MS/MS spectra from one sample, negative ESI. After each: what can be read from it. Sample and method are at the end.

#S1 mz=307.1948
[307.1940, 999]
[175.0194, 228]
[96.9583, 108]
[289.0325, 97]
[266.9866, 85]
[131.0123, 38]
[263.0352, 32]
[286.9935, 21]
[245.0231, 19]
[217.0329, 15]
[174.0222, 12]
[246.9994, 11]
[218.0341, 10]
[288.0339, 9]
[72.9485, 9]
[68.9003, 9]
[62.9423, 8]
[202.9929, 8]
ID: C15H31O4S-; most likely C15H32O4S as [M-H]-. No structure assigned. The spectrum may be mixed. Retention time: 18.1 min. Collision energy 30.

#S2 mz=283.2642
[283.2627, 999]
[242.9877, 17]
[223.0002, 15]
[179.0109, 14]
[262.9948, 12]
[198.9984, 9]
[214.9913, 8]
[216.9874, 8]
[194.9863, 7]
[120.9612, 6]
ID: Composition C18H35O2-; not identified further. Retention time: 18.2 min. Collision energy 30.

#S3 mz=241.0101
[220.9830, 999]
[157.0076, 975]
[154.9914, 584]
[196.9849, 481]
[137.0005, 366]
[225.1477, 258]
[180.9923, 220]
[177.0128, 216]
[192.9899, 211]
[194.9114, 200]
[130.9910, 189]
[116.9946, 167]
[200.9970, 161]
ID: Ion formula probably C6H4F7O2-. Retention time: 18.2 min. Collision energy 30.

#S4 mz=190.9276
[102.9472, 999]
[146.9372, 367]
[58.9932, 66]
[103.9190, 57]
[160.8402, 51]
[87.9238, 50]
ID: Likely inorganic or metal-containing ion. Confidence 0.80. Retention time: 18.3 min. Collision energy 30.

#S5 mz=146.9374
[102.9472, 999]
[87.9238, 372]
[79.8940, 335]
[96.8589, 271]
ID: Likely inorganic or metal-containing ion. Confidence 0.65. Retention time: 18.4 min. Collision energy 30.

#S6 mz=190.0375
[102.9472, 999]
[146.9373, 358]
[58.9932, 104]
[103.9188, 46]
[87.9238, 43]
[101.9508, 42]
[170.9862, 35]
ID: Likely inorganic or metal-containing ion. Confidence 0.80. Retention time: 18.4 min. Collision energy 30.

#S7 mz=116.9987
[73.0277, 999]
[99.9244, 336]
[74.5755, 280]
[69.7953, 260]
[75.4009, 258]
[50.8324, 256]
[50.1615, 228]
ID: Likely inorganic or metal-containing ion. A better scan would help confirm this. Confidence 0.78. Retention time: 18.4 min. Collision energy 30.

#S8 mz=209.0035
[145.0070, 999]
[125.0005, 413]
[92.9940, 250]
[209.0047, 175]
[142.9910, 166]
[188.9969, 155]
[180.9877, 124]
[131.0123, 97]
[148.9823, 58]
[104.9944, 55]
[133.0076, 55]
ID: Losses from the precursor: HF to 188.9969. Ion formula probably C5H3F6O2-. Confidence 0.52. Retention time: 18.5 min. Collision energy 30.
Chance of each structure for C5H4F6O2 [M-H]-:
  4,4,4-trifluoro-3-(trifluoromethyl)butanoic acid, O=C(O)CC(C(F)(F)F)C(F)(F)F 13%
  2,2,4,4,5,5-hexafluoropentanoic acid, O=C(O)C(F)(F)CC(F)(F)C(F)F 4%
  something else 83%

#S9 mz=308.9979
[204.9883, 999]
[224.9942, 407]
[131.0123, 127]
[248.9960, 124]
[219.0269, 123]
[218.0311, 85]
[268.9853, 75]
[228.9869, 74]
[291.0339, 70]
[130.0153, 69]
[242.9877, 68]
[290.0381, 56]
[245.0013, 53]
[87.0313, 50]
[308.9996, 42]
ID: Ion formula probably C7H5F7NaO4-. Another ion of the same compound would help confirm this. Confidence 0.68. Retention time: 18.5 min. Collision energy 30.

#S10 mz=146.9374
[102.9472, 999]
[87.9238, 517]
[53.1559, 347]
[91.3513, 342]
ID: Likely inorganic or metal-containing ion. A better scan would help confirm this. Confidence 0.78. Retention time: 18.6 min. Collision energy 30.

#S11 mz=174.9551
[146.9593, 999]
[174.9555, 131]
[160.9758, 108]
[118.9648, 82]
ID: Likely calcium adduct ion: CaC3H3O6-. A better scan would help confirm this. Confidence 0.81. Retention time: 18.6 min. Collision energy 30.

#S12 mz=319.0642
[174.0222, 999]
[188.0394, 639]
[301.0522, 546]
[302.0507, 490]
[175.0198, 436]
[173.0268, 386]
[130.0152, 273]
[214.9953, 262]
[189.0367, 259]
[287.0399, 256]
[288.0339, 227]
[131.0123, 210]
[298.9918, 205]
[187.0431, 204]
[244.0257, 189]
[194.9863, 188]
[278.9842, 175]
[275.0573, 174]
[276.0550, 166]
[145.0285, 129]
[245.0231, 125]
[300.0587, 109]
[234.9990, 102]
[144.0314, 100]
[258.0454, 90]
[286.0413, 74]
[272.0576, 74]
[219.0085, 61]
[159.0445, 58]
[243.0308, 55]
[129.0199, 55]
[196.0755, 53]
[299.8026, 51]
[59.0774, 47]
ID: Losses from the precursor: H2O to 301.0522. Formula candidates: C16H13ClFN2O2- (score 0.63, explains 59%). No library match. Retention time: 18.6 min. Collision energy 30.

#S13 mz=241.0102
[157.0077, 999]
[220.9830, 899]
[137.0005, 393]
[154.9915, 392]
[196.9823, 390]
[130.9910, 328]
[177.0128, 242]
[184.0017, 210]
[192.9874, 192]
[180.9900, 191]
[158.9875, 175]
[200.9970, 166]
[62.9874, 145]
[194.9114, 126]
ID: Ion formula probably C6H4F7O2-. Confidence 0.66. Retention time: 18.6 min. Collision energy 30.

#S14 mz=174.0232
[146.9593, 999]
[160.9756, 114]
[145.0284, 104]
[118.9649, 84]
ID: Likely inorganic or metal-containing ion. Confidence 0.80. Retention time: 18.6 min. Collision energy 30.

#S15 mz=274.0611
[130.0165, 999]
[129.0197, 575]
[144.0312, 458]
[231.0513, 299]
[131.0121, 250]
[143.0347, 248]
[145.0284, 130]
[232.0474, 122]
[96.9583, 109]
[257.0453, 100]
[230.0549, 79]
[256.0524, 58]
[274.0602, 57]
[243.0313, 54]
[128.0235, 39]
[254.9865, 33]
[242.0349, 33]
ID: No confident formula. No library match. Retention time: 18.6 min. Collision energy 30.

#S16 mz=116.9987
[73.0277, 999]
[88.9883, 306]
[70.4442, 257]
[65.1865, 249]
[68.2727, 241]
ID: Likely inorganic or metal-containing ion. A better scan would help confirm this. Confidence 0.78. Retention time: 18.6 min. Collision energy 30.

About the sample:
Organism or sample type: Homo sapiens
Mass spectrometer: Agilent 6545 QTOF
Study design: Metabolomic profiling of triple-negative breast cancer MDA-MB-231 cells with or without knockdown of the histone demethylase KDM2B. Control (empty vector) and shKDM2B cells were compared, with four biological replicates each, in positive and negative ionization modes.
Sample metadata: material: breast cancer cells; extract: 80% methanol; genotype: control (empty vector); strain: MDA-MB-231; chromatography: Reversed phase; Agilent InfityLab Poroshell 120 SB-C18 (100 x 2.1mm, 2.7um)
Study: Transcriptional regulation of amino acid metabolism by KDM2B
